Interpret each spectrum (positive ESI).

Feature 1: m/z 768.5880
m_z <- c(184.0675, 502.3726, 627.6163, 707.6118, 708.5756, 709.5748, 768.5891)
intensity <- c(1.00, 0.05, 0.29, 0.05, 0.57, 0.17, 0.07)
Ion formula probably C44H83NO7P+. It comes off at 20.2 min.

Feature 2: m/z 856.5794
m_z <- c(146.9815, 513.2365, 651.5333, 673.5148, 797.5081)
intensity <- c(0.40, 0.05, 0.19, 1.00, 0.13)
A weak lead: PC 40:6, C48H84NO8P, [M+Na]+. (p = 0.61). It comes off at 20.3 min.
Assigned peaks: 797.5081 = C45H75NaO8P+; 651.5333 = C43H71O4+; 513.2365 = C27H39NaO6P+; 146.9815 = C2H5NaO4P+

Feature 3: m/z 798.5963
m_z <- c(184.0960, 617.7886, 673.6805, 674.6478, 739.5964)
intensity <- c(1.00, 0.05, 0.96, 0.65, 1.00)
Ion formula probably C45H85NO8P+. It comes off at 20.3 min.
Assigned peaks: 739.5964 = C44H84O6P+; 184.0960 = C9H14NO3+

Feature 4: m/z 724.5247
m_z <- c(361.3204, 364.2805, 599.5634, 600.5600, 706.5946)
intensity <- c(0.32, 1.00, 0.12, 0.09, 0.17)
Ion formula probably C41H75NO7P+. This scan alone may not settle the call. It comes off at 20.4 min.

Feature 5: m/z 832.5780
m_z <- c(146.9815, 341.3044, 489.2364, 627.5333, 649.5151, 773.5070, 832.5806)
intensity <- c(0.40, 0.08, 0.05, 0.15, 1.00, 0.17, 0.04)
A weak lead: PC 38:4, C46H84NO8P, [M+Na]+. (p = 0.50). It comes off at 20.7 min.
Assigned peaks: 832.5806 = C46H84NNaO8P+ precursor; 773.5070 = C43H75NaO8P+; 627.5333 = C41H71O4+; 489.2364 = C25H39NaO6P+; 341.3044 = C21H41O3+; 146.9815 = C2H5NaO4P+

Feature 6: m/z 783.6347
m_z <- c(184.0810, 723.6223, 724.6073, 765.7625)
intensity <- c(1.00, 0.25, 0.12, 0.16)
Ion formula probably C45H88N2O6P+. This scan alone may not settle the call. It comes off at 20.7 min.

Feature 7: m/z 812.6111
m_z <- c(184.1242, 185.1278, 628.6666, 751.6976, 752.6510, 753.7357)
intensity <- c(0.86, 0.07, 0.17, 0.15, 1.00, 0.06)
Ion formula probably C44H88NNaO8P+. Some main peaks are unassigned, so the spectrum may be mixed. It comes off at 21.0 min.

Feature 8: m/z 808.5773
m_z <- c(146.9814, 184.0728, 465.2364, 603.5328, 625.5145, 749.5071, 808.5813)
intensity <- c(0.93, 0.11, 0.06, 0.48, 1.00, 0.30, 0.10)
Likely formula C44H84NO8P ([M+Na]+, ion C44H84NNaO8P+). (p = 0.70). It comes off at 21.1 min.
Assigned peaks: 808.5813 = C44H84NNaO8P+ precursor; 749.5071 = C41H75NaO8P+; 465.2364 = C23H39NaO6P+; 146.9814 = C2H5NaO4P+

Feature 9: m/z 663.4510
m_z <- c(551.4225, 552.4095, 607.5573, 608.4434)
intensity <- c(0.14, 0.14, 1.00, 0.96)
Ion formula C42H64O4P+; adduct and structure open. This scan alone may not settle the call. Some main peaks are unassigned, so the spectrum may be mixed. It comes off at 21.2 min.

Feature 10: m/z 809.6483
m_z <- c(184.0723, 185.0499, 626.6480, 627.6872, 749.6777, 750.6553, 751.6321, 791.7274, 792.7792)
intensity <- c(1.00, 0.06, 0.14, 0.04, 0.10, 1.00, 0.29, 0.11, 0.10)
A weak lead: SM 42:4;O2, C47H89N2O6P, [M+H]+. This scan alone may not settle the call. (p = 0.68). It comes off at 21.2 min.
Assigned peaks: 751.6321 = C46H88O5P+; 184.0723 = C5H15NO4P+

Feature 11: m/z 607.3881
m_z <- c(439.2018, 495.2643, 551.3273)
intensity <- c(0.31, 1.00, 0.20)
Likely formula C38H55O4P ([M+H]+, ion C38H56O4P+). (p = 0.88). It comes off at 21.2 min.
Chance of each structure for C38H55O4P [M+H]+: CC(C)(C)c1ccc(OP(=O)(Oc2ccc(C(C)(C)C)cc2C(C)(C)C)Oc2ccc(C(C)(C)C)cc2C(C)(C)C)cc1 (in silico): 0.16; (2-tert-butylphenyl) bis(2,4-ditert-butylphenyl) phosphate, CC(C)(C)c1ccc(OP(=O)(Oc2ccccc2C(C)(C)C)Oc2ccc(C(C)(C)C)cc2C(C)(C)C)c(C(C)(C)C)c1: 0.04; not listed: 0.80
Assigned peaks: 551.3273 = C34H48O4P+; 495.2643 = C30H40O4P+; 439.2018 = C26H32O4P+

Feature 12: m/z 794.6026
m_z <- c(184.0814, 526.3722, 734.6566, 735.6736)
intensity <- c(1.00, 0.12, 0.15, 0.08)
Ion formula probably C46H85NO7P+. It comes off at 21.5 min.

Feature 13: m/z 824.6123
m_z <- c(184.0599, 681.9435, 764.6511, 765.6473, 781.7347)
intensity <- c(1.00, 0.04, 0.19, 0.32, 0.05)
Ion formula probably C47H87NO8P+. It comes off at 21.6 min.
Assigned peaks: 184.0599 = C8H10NO4+

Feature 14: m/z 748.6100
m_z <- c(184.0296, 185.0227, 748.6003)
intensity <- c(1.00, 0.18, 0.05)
Ion formula probably C42H85NO7P+. The selected precursor is its M+2 isotope peak. (p = 0.53). It comes off at 21.6 min.

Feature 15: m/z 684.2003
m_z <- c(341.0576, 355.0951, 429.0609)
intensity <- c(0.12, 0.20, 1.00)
Likely siloxane background ion. This scan alone may not settle the call. (p = 0.93). It comes off at 21.7 min.

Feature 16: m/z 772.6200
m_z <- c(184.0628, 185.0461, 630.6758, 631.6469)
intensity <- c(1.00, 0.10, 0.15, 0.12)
Ion formula probably C44H87NO7P+. This scan alone may not settle the call. Some main peaks are unassigned, so the spectrum may be mixed. It comes off at 21.8 min.

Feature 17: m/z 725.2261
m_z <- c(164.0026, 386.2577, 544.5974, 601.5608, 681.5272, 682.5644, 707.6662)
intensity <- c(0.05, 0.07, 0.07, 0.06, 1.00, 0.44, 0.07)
Ion formula probably C33H41O18+. This scan alone may not settle the call. Some main peaks are unassigned, so the spectrum may be mixed. It comes off at 21.8 min.

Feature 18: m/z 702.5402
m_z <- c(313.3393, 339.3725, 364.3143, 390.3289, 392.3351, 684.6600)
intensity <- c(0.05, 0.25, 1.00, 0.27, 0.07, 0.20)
Ion formula probably C39H77NO7P+. This scan alone may not settle the call. It comes off at 21.9 min.

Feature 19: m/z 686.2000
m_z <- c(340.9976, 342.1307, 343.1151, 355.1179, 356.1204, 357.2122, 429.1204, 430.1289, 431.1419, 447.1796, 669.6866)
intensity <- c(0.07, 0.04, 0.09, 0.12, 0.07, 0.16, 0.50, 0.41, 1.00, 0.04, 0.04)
Likely siloxane background ion. This scan alone may not settle the call. (p = 0.93). It comes off at 21.9 min.

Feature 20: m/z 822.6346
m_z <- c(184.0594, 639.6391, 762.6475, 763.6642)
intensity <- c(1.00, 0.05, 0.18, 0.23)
Likely the lipid PC O-40:5 (C48H88NO7P, [M+H]+). This scan alone may not settle the call. (p = 0.82). It comes off at 21.9 min.
Assigned peaks: 639.6391 = C45H83O+; 184.0594 = C8H10NO4+

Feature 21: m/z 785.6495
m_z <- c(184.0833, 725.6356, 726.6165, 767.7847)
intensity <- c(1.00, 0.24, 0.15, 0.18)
Likely formula C45H89N2O6P ([M+H]+, ion C45H90N2O6P+). This scan alone may not settle the call. (p = 0.78). It comes off at 22.0 min.
Assigned peaks: 726.6165 = C43H85NO5P+; 184.0833 = C8H12N2O3+•

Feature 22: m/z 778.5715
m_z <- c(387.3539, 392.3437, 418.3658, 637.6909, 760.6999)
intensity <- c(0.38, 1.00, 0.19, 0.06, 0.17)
Ion formula C45H81NO7P+; adduct and structure open. Likely class: Glycerophospholipids. This scan alone may not settle the call. (p = 0.98). It comes off at 22.0 min.
Assigned peaks: 418.3658 = C27H48NO2+

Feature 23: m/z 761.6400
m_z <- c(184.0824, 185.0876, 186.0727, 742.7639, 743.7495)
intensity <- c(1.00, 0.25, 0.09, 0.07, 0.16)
Ion formula probably C43H88N2O6P+. The selected precursor is its M+2 isotope peak. It comes off at 22.1 min.

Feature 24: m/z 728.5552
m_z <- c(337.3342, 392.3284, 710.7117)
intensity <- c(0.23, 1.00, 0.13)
Ion formula C41H79NO7P+; adduct and structure open. Likely class: Glycerophospholipids. This scan alone may not settle the call. (p = 0.94). It comes off at 22.1 min.

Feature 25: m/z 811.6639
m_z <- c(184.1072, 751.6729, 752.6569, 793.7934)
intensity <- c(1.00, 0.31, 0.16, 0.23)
Ion formula probably C47H92N2O6P+. This scan alone may not settle the call. Some main peaks are unassigned, so the spectrum may be mixed. It comes off at 22.2 min.

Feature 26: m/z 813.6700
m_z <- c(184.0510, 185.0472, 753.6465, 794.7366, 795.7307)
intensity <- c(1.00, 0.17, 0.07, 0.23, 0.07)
A weak lead: SM 42:3;O2, C47H91N2O6P, [M+H]+. The selected precursor is its M+2 isotope peak. (p = 0.54). It comes off at 22.2 min.

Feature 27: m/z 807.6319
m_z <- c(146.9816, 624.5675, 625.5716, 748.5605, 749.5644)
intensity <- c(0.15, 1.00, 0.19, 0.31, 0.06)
A weak lead: SM 40:2;O2, C45H89N2O6P, [M+Na]+. (p = 0.50). It comes off at 22.3 min.
Assigned peaks: 748.5605 = C42H80NNaO6P+; 146.9816 = C2H5NaO4P+

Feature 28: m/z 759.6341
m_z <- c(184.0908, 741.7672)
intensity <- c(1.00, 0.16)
Ion formula probably C43H88N2O6P+. This scan alone may not settle the call. Some main peaks are unassigned, so the spectrum may be mixed. It comes off at 22.3 min.

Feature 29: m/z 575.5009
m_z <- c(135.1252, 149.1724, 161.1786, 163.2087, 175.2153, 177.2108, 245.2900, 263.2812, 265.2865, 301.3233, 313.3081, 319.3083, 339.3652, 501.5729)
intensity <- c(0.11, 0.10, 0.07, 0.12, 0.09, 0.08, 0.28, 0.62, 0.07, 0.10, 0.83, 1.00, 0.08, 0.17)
Ion formula C37H67O4+; adduct and structure open. This scan alone may not settle the call. It comes off at 22.4 min.

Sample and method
Source: Homo sapiens
Mass spectrometer: LTQ Velos ETD
Study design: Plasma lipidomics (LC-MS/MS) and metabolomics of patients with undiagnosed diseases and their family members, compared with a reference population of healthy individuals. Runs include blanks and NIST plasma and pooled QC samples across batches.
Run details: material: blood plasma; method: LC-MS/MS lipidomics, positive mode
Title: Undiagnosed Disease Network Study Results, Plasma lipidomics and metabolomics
